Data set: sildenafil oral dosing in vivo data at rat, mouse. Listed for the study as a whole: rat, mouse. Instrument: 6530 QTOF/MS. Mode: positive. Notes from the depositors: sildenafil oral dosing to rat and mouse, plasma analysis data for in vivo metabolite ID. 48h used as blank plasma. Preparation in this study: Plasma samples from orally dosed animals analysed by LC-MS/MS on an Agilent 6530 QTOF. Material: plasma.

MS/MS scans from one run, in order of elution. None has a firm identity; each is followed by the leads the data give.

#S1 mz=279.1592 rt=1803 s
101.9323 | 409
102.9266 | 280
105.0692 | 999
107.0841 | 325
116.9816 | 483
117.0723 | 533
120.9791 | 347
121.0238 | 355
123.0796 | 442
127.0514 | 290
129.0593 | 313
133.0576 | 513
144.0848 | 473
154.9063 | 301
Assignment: The ion is C16H23O4+. Some main peaks are unassigned, so the spectrum may be mixed.

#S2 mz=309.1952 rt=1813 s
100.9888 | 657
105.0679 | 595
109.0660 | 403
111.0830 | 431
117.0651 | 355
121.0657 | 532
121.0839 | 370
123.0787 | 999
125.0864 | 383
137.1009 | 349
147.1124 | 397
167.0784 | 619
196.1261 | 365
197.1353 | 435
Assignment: Small ions: 147.1124 C6H15N2O2+, 121.0657 C8H9O+, 117.0651 C4H9N2O2+.

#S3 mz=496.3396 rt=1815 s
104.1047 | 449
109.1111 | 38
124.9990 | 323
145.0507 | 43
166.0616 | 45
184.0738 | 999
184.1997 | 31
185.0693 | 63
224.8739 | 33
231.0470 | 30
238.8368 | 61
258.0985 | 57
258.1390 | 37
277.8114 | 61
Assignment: Ion formula probably C24H51NO7P+. The call may need more than this one scan.
Fragment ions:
  124.9990: C2H6O4P+
  184.0738: C5H15NO4P+
